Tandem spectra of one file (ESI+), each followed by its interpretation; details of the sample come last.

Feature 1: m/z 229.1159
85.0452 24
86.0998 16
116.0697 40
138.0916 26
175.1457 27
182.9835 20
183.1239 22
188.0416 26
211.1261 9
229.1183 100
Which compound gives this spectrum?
Tentative composition C10H17N2O4+. A better scan would help confirm this. Retention time: 80 s.

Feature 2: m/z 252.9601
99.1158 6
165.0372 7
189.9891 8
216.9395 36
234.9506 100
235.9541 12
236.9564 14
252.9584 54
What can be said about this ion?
Reads as inorganic or metal-containing ion. Retention time: 81 s.

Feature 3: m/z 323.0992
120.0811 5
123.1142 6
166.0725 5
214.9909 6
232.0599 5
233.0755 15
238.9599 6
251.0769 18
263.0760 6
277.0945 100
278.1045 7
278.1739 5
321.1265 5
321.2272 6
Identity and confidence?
Tentative composition C18H15N2O4+. A better scan would help confirm this. Retention time: 82 s.
Fragment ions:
- 277.0945 C17H13N2O2+
- 232.0599 C12H10NO4+
- 120.0811 C8H10N+
Possible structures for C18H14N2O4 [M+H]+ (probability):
- CC(C(=O)O)N1C(=O)c2ccccc2N2C(=O)c3ccccc3C21 (in silico): 12%
- something else: 88%

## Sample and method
Organism: Homo sapiens
MS platform: maXis
Study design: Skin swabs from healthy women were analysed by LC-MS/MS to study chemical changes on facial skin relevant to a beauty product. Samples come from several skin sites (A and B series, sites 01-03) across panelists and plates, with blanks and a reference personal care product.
Method: C18 reverse phase, ESI positive, maXis
Material: facial skin swab
Clinical group: healthy
Extract: ethanol-water 1:1
Data set: Shiseido skin samples
